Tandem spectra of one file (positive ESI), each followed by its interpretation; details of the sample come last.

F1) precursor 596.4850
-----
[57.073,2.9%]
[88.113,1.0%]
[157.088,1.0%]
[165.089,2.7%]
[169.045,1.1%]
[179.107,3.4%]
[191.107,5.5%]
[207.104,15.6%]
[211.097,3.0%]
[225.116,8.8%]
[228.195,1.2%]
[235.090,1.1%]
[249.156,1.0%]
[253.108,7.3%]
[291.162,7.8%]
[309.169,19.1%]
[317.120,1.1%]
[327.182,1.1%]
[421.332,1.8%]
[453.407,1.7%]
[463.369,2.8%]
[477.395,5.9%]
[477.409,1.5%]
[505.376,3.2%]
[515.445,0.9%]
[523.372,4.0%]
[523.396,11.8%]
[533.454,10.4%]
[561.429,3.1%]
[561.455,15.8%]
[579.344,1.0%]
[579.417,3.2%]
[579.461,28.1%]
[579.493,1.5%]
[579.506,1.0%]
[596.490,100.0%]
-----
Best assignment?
Best ion formula, uncertain: C35H66NO6+. RT 6.8 min.
Fragment ions: 596.490 C35H66NO6+ (precursor); 579.461 C35H63O6+; 561.455 C35H61O5+; 533.454 C34H61O4+; 523.396 C31H55O6+; 477.409 C34H53O+; 477.395 C30H53O4+; 453.407 C32H53O+; 421.332 C26H45O4+; 309.169 C17H25O5+; 253.108 C13H17O5+; 228.195 C13H26NO2+; 211.097 C11H15O4+; 191.107 C12H15O2+; 179.107 C11H15O2+

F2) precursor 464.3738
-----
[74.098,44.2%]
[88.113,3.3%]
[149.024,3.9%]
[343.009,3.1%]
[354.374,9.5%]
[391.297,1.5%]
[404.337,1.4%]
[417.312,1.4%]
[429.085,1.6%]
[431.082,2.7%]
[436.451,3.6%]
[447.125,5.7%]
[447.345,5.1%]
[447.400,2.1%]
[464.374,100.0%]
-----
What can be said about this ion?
Best ion formula, uncertain: C28H50NO4+. RT 6.7 min.

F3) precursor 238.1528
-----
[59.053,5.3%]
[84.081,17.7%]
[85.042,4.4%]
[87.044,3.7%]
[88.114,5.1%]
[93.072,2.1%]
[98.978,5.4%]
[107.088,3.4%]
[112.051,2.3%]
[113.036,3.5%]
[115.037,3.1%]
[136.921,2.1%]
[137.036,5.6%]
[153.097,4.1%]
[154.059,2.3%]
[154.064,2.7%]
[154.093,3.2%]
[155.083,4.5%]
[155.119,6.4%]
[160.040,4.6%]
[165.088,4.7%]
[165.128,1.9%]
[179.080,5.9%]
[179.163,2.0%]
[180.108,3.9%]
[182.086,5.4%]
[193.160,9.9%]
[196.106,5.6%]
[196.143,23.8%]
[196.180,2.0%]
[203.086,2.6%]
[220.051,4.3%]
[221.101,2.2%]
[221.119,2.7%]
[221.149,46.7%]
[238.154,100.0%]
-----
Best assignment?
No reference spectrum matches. No confident formula. Neutral losses: C2H2O to 196.143, C3H6 to 196.106, C3H9N to 179.080. By mass alone: 87.044 C4H7O2+, 84.081 C5H10N+. RT 6.1 min.

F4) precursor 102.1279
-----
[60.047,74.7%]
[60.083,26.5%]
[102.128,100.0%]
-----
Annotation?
Best ion formula, uncertain: C6H16N+. RT 6.7 min.

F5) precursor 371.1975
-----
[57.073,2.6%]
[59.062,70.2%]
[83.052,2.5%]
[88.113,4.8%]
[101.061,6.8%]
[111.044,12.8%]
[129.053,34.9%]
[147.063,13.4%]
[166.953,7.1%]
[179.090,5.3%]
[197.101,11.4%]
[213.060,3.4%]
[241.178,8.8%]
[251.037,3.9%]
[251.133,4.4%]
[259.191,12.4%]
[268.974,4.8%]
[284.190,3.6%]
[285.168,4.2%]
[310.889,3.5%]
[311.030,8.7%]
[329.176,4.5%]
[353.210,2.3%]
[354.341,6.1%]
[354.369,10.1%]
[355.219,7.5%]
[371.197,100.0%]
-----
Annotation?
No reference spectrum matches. No confident formula. By mass alone: 101.061 C5H9O2+, 88.113 C5H14N+. RT 6.6 min.

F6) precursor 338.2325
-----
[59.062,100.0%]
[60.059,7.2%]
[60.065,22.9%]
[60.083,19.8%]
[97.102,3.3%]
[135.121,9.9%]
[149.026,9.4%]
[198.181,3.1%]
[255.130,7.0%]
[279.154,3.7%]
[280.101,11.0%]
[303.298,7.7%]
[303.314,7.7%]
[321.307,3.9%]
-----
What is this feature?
Best ion formula, uncertain: C19H32NO4+. This spectrum alone may not be enough to confirm it. RT 6.8 min.

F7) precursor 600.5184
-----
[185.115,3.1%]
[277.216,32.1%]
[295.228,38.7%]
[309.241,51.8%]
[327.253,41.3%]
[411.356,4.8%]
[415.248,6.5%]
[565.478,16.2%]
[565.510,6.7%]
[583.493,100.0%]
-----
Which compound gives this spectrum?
Ion C35H70NO6+, likely [M+NH4]+ of C35H66O6; structure open. RT 6.1 min.
Fragment ions: 583.493 C35H67O6+; 327.253 C19H35O4+; 309.241 C19H33O3+; 295.228 C18H31O3+; 277.216 C18H29O2+

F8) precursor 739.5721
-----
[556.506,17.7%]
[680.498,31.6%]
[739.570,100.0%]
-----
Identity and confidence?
Ion C40H81N2NaO6P+, likely [M+Na]+ of C40H81N2O6P; structure open. RT 6.2 min.
Fragment ions: 739.570 C40H81N2NaO6P+ (precursor); 680.498 C37H72NNaO6P+

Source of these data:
Study design: Untargeted lipidomics compares hepatic lipid profiles of wild type and knockout mice fed a high fat diet for 10 weeks. Each sample pooled liver tissue from three mice of the same group.
Run type: standard
Material: lipid standards
Method: QTOF positive mode
Title: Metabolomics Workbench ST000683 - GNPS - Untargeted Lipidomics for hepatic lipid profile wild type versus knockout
Keywords: Metabolomics Workbench, ST000683, MS analysis
